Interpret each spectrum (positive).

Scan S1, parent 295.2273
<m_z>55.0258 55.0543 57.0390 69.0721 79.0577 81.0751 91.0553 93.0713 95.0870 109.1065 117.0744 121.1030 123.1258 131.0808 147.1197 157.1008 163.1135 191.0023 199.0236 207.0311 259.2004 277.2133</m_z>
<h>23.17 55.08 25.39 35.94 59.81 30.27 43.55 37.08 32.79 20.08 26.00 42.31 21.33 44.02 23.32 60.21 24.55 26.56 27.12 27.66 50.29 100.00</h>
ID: Ion formula C18H31O3+; adduct and structure open. This ion alone may not settle the call. Some main peaks are unassigned, so the spectrum may be mixed. It comes off at 25.6 min.

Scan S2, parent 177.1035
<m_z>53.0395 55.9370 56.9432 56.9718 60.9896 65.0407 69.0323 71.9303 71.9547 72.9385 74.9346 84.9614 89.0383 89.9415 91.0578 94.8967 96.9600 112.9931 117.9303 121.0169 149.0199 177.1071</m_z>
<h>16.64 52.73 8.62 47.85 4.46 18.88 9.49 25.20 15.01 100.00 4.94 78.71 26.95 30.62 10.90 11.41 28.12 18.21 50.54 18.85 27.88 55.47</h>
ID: Low-mass fragments fit 89.0383 C7H5+, 53.0395 C4H5+. It comes off at 25.6 min.

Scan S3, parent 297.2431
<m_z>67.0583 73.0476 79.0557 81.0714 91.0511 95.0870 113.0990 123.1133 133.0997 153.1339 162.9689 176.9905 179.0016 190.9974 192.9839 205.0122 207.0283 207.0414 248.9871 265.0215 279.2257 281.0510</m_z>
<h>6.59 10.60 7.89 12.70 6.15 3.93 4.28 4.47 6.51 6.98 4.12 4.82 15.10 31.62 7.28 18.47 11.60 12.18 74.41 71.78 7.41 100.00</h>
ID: Likely siloxane background ion. Estimated probability 0.95. It comes off at 25.6 min.

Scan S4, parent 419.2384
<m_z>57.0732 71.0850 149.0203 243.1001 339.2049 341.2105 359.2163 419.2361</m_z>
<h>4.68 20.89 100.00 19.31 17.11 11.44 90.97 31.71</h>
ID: Tentative composition C20H31N6O4+. This spectrum alone may not be enough to confirm it. Estimated probability 0.55. It comes off at 25.6 min.
Ranked candidates for C20H30N6O4 [M+H]+: 40% prolylphenylalanylarginine, NC(N)=NCCCC(NC(=O)C(Cc1ccccc1)NC(=O)C1CCCN1)C(=O)O; 60% other
Fragment ions: 71.0850 C5H11+; 419.2361 precursor

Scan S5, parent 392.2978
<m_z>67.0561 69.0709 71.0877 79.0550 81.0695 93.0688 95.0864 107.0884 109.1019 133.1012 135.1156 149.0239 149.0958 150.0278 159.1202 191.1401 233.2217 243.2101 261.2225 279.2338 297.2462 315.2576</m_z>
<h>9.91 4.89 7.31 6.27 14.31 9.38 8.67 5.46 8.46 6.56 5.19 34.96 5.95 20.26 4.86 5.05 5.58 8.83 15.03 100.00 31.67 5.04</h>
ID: Low-mass fragments fit 133.1012 C10H13+, 109.1019 C8H13+, 95.0864 C7H11+, 81.0695 C6H9+, 79.0550 C6H7+. It comes off at 25.7 min.

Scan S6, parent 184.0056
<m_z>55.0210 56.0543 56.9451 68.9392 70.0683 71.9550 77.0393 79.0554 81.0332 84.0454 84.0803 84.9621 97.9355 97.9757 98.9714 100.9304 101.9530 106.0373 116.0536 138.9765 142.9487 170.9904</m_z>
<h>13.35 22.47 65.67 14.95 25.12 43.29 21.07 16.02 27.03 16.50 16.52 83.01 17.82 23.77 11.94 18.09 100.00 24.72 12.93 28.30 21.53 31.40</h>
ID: Low-mass fragments fit 77.0393 C6H5+. It comes off at 25.7 min.

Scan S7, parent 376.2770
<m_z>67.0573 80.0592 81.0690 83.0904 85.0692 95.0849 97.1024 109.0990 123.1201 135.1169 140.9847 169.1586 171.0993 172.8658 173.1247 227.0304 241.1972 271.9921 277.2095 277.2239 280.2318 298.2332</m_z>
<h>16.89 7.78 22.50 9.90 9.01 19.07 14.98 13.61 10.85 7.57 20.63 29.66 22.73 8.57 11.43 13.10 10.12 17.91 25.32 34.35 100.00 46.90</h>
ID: Low-mass fragments fit 135.1169 C10H15+, 97.1024 C7H13+. It comes off at 25.7 min.

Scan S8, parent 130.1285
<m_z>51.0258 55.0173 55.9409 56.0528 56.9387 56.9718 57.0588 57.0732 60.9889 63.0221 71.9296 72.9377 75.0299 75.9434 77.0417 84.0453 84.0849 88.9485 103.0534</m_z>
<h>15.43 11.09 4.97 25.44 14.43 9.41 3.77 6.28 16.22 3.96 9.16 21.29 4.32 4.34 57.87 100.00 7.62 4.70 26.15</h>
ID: No annotation. It comes off at 25.7 min.

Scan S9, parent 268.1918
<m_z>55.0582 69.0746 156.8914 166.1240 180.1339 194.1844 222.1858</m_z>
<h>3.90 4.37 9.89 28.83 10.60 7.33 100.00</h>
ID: Tentative composition C15H26NO3+. Estimated probability 0.77. It comes off at 25.7 min.
Fragment ions: 222.1858 C14H24NO+ (CH2O2 lost)

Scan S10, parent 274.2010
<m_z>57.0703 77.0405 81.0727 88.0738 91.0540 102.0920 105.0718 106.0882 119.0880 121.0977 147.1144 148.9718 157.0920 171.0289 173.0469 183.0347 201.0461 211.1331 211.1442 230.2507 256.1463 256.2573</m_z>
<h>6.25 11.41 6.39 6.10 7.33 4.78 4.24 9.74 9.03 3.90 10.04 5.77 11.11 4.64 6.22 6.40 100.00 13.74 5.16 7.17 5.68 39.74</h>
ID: Tentative composition C14H28NO4+. This ion alone may not settle the call. It comes off at 25.8 min.

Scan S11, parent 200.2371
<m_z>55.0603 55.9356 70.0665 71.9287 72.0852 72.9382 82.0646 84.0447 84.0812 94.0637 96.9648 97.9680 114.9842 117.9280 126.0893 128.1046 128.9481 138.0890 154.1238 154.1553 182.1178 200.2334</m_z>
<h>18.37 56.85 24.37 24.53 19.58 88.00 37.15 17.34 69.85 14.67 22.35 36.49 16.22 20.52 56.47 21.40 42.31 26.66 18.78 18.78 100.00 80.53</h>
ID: No confident match or formula. It comes off at 25.9 min.

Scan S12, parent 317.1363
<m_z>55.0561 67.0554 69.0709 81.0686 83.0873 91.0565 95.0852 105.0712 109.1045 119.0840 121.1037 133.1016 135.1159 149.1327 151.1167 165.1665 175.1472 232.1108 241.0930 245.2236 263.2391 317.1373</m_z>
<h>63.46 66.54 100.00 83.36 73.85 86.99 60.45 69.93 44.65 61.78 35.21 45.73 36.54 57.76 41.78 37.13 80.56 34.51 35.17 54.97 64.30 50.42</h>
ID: Tentative composition C16H22NaO5+. It comes off at 25.9 min.

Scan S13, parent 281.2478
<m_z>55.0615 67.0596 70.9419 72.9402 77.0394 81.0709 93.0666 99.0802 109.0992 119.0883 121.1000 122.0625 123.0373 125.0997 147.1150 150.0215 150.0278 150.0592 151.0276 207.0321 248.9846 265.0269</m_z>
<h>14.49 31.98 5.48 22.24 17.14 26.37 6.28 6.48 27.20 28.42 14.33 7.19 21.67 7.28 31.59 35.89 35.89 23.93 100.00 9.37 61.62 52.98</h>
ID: Tentative composition C18H33O2+. This ion alone may not settle the call. Some main peaks are unassigned, so the spectrum may be mixed. It comes off at 25.9 min.

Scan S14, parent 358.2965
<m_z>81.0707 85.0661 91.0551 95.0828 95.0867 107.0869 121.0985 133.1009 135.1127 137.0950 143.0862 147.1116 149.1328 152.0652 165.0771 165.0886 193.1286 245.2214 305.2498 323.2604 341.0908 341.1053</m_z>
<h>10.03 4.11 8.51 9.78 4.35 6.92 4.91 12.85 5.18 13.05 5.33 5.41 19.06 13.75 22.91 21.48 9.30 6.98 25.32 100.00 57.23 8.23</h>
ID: Losses from the precursor: H2O + NH3 to 323.2604. Low-mass fragments fit 149.1328 C11H17+, 143.0862 C11H11+, 133.1009 C10H13+, 91.0551 C7H7+, 81.0707 C6H9+. It comes off at 25.9 min.

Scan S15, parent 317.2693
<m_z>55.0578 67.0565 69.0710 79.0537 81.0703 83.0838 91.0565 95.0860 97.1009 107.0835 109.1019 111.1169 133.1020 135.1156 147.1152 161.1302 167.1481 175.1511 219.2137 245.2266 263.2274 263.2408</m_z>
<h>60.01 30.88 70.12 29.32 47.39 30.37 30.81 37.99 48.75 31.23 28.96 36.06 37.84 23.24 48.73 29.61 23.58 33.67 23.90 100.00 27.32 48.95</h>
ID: Ion formula C18H37O4+; adduct and structure open. It comes off at 26.0 min.

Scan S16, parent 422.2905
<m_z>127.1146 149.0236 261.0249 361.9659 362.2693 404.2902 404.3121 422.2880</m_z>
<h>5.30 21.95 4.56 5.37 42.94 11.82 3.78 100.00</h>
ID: Tentative composition C24H40NO5+. Estimated probability 0.71. It comes off at 26.0 min.
Fragment ions: 149.0236 C8H5O3+; 362.2693 C22H36NO3+ (C2H4O2 lost); 422.2880 precursor

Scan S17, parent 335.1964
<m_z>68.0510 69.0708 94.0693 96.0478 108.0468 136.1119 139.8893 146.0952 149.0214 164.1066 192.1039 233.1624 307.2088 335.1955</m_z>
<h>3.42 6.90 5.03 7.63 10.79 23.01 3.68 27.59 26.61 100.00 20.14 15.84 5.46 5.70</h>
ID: Low-mass fragments fit 136.1119 C9H14N+, 69.0708 C5H9+. It comes off at 26.1 min.

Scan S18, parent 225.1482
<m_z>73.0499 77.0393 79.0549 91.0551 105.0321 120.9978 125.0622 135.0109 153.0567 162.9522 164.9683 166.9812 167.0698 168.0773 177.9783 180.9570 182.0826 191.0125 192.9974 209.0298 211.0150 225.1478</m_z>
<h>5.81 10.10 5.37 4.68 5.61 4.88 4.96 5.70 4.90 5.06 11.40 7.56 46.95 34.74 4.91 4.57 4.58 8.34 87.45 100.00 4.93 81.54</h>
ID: Low-mass fragments fit 79.0549 C6H7+, 77.0393 C6H5+. It comes off at 26.1 min.

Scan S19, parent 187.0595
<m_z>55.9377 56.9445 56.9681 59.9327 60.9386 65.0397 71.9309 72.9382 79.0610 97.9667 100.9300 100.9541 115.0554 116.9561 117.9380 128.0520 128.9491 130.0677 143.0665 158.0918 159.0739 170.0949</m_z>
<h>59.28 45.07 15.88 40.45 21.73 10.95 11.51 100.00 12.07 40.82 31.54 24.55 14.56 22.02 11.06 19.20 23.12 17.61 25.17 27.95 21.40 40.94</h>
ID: Low-mass fragments fit 115.0554 C9H7+, 65.0397 C5H5+. It comes off at 26.2 min.

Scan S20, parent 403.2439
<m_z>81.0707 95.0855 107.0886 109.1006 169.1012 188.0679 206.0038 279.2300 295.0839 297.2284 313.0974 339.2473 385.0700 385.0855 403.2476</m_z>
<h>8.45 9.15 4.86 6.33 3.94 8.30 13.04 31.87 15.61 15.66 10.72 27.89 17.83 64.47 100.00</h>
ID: Low-mass fragments fit 169.1012 C13H13+, 95.0855 C7H11+, 81.0707 C6H9+. It comes off at 26.2 min.

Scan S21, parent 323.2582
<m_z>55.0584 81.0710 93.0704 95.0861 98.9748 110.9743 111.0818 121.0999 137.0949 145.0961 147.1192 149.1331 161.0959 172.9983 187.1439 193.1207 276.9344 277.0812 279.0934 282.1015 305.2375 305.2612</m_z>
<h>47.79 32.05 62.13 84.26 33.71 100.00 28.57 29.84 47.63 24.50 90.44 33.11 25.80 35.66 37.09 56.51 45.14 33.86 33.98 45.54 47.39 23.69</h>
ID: Tentative composition C20H35O3+. It comes off at 26.2 min.

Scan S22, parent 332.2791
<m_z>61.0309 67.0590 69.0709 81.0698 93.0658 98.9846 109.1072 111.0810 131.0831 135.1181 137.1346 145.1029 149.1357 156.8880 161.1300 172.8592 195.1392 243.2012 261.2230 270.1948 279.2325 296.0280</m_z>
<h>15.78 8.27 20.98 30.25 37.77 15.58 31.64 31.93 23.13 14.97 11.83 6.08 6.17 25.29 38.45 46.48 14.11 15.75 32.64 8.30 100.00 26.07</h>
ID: Ion formula C18H38NO4+; adduct and structure open. Some main peaks are unassigned, so the spectrum may be mixed. It comes off at 26.3 min.

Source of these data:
Source given for the study: vinegar
Acquired on: Agilent 5977B,  TripleTOF5600
This injection: material: commercial vinegar
Title: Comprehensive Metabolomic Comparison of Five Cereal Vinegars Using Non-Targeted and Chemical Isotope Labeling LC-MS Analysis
